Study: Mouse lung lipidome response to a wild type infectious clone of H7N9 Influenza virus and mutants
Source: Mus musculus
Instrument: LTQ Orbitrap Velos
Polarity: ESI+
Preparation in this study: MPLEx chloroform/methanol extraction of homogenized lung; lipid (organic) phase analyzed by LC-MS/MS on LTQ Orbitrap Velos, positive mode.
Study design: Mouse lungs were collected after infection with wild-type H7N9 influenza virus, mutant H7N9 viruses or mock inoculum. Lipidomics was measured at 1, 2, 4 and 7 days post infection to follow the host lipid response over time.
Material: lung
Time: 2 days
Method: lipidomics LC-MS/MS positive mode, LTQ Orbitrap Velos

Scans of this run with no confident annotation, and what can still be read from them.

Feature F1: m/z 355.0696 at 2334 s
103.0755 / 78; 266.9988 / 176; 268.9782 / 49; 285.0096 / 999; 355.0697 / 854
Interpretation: Likely siloxane background ion.

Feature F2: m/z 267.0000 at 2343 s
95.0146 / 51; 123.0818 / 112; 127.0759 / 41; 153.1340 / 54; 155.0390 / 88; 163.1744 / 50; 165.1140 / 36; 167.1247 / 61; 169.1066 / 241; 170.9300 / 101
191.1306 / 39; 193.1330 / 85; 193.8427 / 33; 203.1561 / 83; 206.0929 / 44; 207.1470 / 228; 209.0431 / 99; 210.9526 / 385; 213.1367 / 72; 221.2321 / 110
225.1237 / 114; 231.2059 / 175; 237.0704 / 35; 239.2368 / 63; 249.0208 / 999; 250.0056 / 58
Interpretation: Likely inorganic or metal-containing ion. A better scan would help confirm this.

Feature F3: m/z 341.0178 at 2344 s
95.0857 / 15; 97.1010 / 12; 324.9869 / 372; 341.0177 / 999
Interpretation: Tentative formulas, best first: C14H14ClN2O2S2+ (score 0.18, explains 87%). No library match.

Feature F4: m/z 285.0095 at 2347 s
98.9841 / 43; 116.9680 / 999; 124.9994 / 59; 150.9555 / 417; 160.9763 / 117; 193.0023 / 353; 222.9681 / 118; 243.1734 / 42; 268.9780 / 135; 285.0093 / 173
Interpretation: Likely inorganic or metal-containing ion.

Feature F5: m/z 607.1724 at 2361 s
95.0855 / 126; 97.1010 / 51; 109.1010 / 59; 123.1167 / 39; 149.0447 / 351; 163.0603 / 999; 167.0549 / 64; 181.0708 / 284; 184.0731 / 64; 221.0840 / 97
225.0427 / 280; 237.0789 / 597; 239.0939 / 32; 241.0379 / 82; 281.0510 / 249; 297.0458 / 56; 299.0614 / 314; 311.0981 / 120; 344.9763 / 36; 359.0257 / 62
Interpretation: Low-mass fragments fit 109.1010 C8H13+, 97.1010 C7H13+, 95.0855 C7H11+. Formula: undetermined. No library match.

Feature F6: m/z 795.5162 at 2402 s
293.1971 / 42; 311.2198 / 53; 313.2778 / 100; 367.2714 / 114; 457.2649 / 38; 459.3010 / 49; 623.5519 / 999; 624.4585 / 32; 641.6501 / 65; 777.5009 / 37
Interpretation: Composition C44H76O10P+; not identified further. A better scan would help confirm this.

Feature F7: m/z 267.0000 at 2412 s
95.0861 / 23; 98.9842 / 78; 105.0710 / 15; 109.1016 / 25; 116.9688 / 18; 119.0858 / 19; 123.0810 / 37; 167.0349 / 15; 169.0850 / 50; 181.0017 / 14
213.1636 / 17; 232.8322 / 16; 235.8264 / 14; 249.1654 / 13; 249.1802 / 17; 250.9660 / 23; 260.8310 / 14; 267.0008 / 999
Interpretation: Formula: undetermined. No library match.

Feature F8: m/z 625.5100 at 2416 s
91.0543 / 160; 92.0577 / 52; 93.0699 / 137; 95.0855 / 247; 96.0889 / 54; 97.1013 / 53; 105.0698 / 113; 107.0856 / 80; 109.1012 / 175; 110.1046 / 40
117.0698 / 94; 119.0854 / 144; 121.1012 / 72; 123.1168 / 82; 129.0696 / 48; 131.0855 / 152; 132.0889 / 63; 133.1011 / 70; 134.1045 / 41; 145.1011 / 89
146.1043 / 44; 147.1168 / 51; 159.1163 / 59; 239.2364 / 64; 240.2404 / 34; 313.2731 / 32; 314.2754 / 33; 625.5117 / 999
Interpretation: Low-mass fragments fit 159.1163 C12H15+, 147.1168 C11H15+, 145.1011 C11H13+, 133.1011 C10H13+, 131.0855 C10H11+, 129.0696 C10H9+, 123.1168 C9H15+, 121.1012 C9H13+, 119.0854 C9H11+, 117.0698 C9H9+, 109.1012 C8H13+, 107.0856 C8H11+, 105.0698 C8H9+, 97.1013 C7H13+, 95.0855 C7H11+, 93.0699 C7H9+, 91.0543 C7H7+. Formula: undetermined. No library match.

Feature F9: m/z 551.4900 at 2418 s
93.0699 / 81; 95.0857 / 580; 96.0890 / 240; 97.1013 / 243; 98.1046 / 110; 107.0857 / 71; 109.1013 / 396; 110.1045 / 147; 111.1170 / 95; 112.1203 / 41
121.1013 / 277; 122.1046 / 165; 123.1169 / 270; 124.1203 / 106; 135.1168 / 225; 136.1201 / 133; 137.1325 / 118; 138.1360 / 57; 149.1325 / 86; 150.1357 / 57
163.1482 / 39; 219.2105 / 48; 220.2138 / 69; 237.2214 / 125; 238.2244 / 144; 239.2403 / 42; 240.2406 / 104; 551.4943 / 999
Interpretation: Low-mass fragments fit 163.1482 C12H19+, 149.1325 C11H17+, 137.1325 C10H17+, 135.1168 C10H15+, 123.1169 C9H15+, 121.1013 C9H13+, 111.1170 C8H15+, 109.1013 C8H13+, 107.0857 C8H11+, 97.1013 C7H13+, 95.0857 C7H11+, 93.0699 C7H9+. Formula: undetermined. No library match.

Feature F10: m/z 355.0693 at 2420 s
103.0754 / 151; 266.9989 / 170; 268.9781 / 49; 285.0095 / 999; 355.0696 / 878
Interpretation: Likely siloxane background ion.

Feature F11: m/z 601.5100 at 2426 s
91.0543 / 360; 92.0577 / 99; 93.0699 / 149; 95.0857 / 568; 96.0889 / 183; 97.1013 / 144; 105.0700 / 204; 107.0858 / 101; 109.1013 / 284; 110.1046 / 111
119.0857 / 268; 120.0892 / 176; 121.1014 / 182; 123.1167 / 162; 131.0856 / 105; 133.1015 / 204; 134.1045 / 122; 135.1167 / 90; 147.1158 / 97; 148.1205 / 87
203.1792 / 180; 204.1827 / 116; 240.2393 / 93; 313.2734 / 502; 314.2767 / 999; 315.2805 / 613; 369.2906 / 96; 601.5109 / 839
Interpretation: Low-mass fragments fit 135.1167 C10H15+, 133.1015 C10H13+, 131.0856 C10H11+, 123.1167 C9H15+, 121.1014 C9H13+, 119.0857 C9H11+, 109.1013 C8H13+, 107.0858 C8H11+, 105.0700 C8H9+, 97.1013 C7H13+, 95.0857 C7H11+, 93.0699 C7H9+, 91.0543 C7H7+. Formula: undetermined. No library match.

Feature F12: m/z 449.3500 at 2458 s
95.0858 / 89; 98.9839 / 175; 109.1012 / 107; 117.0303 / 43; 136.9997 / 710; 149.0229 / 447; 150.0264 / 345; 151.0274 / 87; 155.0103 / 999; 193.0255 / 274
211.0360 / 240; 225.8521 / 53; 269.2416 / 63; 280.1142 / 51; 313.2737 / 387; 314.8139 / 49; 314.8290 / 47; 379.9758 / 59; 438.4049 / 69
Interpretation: Low-mass fragments fit 109.1012 C8H13+, 95.0858 C7H11+. Formula: undetermined. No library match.

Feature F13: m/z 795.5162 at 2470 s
91.0540 / 60 C7H7+; 95.0856 / 101 C7H11+; 98.0601 / 125; 109.1016 / 66 C8H13+; 119.0850 / 75 C9H11+; 131.0856 / 76 C10H11+; 133.1011 / 75 C10H13+; 145.1011 / 57 C11H13+; 184.0731 / 216 C9H12O4+•; 195.0022 / 147
199.1476 / 69 C15H19+; 203.1786 / 54 C15H23+; 213.1641 / 68 C16H21+; 269.2265 / 116 C20H29+; 283.2421 / 61 C21H31+; 293.2254 / 178; 311.2364 / 416 C22H31O+; 313.2735 / 999 C19H37O3+; 314.2761 / 280; 367.2611 / 440 C18H40O5P+
385.2747 / 81 C25H37O3+; 433.2351 / 109; 457.2331 / 68 C23H38O7P+; 459.2469 / 121; 600.5062 / 283; 623.5011 / 251; 641.5109 / 65; 795.5119 / 111 precursor
Interpretation: Ion C44H76O10P+, likely [M+H-H2O]+ of C44H77O11P; structure open. Class: Glycerophospholipids.

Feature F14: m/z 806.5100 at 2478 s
184.0536 / 34; 241.1255 / 76; 370.1908 / 580; 371.2083 / 65 C23H28N2NaO+; 588.4060 / 999 C38H54NO4+; 589.3838 / 228; 621.5796 / 77; 665.5477 / 49; 788.6371 / 46
Interpretation: Ion C48H69N3NaO6+, likely [M+Na]+ of C48H69N3O6; structure open. Class: Benzene and substituted derivatives. A better scan would help confirm this.
Possible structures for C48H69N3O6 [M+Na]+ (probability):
  Irganox 3114, CC(C)(C)c1cc(Cn2c(=O)n(Cc3cc(C(C)(C)C)c(O)c(C(C)(C)C)c3)c(=O)n(Cc3cc(C(C)(C)C)c(O)c(C(C)(C)C)c3)c2=O)cc(C(C)(C)C)c1O (0.30)
  none of these (0.70)

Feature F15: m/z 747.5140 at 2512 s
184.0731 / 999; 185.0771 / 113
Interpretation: Tentative formulas, best first: C42H71N2O9+ (score 0.09, explains 50%). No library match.
